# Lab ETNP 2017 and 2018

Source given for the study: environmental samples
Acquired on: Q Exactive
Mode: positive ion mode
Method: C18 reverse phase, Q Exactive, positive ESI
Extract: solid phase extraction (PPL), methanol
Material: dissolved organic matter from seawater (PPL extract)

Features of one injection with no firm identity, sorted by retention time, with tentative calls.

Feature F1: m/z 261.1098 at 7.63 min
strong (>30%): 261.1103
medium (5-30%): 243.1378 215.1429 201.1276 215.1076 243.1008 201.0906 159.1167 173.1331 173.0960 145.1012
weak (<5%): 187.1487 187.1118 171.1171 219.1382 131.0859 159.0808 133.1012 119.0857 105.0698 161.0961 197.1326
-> C13H18NaO4+; most likely C13H18O4 as [M+Na]+. No structure assigned. Confidence 0.88.
Assigned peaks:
261.1103 precursor
201.0906 C13H13O2+ (H5NaO2 lost)
187.1118 C13H15O+ (H3NaO3 lost)
173.0960 C12H13O+ (CH5NaO3 lost)
161.0961 C11H13O+
159.1167 C12H15+
159.0808 C11H11O+
145.1012 C11H13+
133.1012 C10H13+
131.0859 C10H11+
119.0857 C9H11+
105.0698 C8H9+

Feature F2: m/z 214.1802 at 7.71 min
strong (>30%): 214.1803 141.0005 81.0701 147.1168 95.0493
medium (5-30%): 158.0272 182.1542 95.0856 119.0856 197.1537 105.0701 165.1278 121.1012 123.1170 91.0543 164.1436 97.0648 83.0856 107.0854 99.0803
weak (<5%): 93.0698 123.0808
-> C12H24NO2+; most likely C12H23NO2 as [M+H]+. No structure assigned. Confidence 0.93.
Assigned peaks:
214.1803 precursor
197.1537 C12H21O2+ (NH3 lost)
182.1542 C11H20NO+ (CH4O lost)
165.1278 C11H17O+ (CH7NO lost)
164.1436 C11H18N+ (CH6O2 lost)
147.1168 C11H15+ (CH9NO2 lost)
123.1170 C9H15+ (C3H9NO2 lost)
121.1012 C9H13+ (C3H11NO2 lost)
119.0856 C9H11+ (C3H13NO2 lost)
107.0854 C8H11+
105.0701 C8H9+
99.0803 C6H11O+
97.0648 C6H9O+
95.0856 C7H11+
95.0493 C6H7O+
93.0698 C7H9+
91.0543 C7H7+
83.0856 C6H11+
81.0701 C6H9+

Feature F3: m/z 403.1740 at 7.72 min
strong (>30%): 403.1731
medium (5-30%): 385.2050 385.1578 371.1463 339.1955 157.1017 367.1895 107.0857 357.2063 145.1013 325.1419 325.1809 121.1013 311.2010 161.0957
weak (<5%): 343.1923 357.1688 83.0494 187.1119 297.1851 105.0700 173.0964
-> Best ion formula, uncertain: C22H27O7+. A better scan would help confirm this. Confidence 0.86.
Assigned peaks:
403.1731 precursor
325.1809 C21H25O3+ (CH2O4 lost)
297.1851 C20H25O2+
187.1119 C13H15O+
173.0964 C12H13O+
161.0957 C11H13O+
157.1017 C12H13+
145.1013 C11H13+
121.1013 C9H13+
107.0857 C8H11+
105.0700 C8H9+
83.0494 C5H7O+

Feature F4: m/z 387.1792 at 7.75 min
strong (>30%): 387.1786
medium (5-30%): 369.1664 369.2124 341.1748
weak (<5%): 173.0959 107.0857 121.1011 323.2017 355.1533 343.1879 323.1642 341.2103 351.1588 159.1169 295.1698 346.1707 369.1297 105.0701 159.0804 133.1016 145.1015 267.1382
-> Best ion formula, uncertain: C22H27O6+. A better scan would help confirm this. Confidence 0.82.
Assigned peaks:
387.1786 precursor
355.1533 C21H23O5+ (CH4O lost)
351.1588 C22H23O4+ (2 H2O lost)
341.1748 C21H25O4+ (CH2O2 lost)
323.1642 C21H23O3+ (CH2O2 + H2O lost)
295.1698 C20H23O2+ (C2H4O4 lost)
267.1382 C18H19O2+
173.0959 C12H13O+
159.1169 C12H15+
159.0804 C11H11O+
145.1015 C11H13+
133.1016 C10H13+
121.1011 C9H13+
107.0857 C8H11+
105.0701 C8H9+

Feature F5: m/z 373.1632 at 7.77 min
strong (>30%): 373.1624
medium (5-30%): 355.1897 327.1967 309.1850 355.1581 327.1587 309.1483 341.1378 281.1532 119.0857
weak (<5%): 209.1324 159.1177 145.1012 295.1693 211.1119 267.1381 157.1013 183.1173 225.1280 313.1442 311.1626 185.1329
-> Best ion formula, uncertain: C19H26NaO6+. Confidence 0.74.
Assigned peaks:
373.1624 precursor
313.1442 C19H21O4+ (H5NaO2 lost)
311.1626 C18H24NaO3+ (CH2O3 lost)
281.1532 C19H21O2+ (H5NaO4 lost)
267.1381 C18H19O2+
225.1280 C16H17O+
211.1119 C15H15O+
209.1324 C16H17+
185.1329 C14H17+
183.1173 C14H15+
159.1177 C12H15+
157.1013 C12H13+
145.1012 C11H13+
119.0857 C9H11+

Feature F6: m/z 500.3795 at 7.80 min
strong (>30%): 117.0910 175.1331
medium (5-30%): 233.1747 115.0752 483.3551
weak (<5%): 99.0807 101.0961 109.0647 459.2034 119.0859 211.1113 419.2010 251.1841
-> [M+NH4]+ of C24H50O9, probably PPG (8), CC(O)COC(C)COC(C)COC(C)COC(C)COC(C)COC(C)COC(C)CO. Class: Organooxygen compounds. Confidence 0.76.
Ranked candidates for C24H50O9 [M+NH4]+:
PPG (8), CC(O)COC(C)COC(C)COC(C)COC(C)COC(C)COC(C)COC(C)CO: 0.76
OCCCOCCCOCCCOCCCOCCCOCCCOCCCOCCCO: 0.05
CC(O)COC(C)COC(C)COC(C)COCC(C)OCC(C)OCC(C)OCC(C)O: 0.04
something else: 0.15
Assigned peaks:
233.1747 C12H25O4+
175.1331 C9H19O3+
117.0910 C6H13O2+
115.0752 C6H11O2+
99.0807 C6H11O+

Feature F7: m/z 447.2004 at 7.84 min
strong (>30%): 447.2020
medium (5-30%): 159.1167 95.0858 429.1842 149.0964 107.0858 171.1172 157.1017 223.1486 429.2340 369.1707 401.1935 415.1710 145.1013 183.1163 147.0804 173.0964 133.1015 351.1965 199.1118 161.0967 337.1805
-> Best ion formula, uncertain: C24H31O8+. Confidence 0.50.
Assigned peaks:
447.2020 precursor
369.1707 C22H25O5+ (C2H6O3 lost)
351.1965 C23H27O3+ (CH4O5 lost)
337.1805 C22H25O3+
223.1486 C17H19+
199.1118 C14H15O+
183.1163 C14H15+
173.0964 C12H13O+
171.1172 C13H15+
161.0967 C11H13O+
159.1167 C12H15+
157.1017 C12H13+
149.0964 C10H13O+
147.0804 C10H11O+
145.1013 C11H13+
133.1015 C10H13+
107.0858 C8H11+
95.0858 C7H11+

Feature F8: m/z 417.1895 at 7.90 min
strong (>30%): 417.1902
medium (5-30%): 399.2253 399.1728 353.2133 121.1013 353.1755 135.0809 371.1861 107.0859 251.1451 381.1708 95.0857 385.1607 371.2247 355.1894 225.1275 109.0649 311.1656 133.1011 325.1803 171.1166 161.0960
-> The ion is C23H29O7+. A better scan would help confirm this. Confidence 0.92.
Assigned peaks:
417.1902 precursor
381.1708 C23H25O5+ (2 H2O lost)
371.1861 C22H27O5+ (CH2O2 lost)
353.1755 C22H25O4+ (CH2O2 + H2O lost)
325.1803 C21H25O3+ (C2H4O4 lost)
225.1275 C16H17O+
171.1166 C13H15+
161.0960 C11H13O+
135.0809 C9H11O+
133.1011 C10H13+
121.1013 C9H13+
109.0649 C7H9O+
107.0859 C8H11+
95.0857 C7H11+
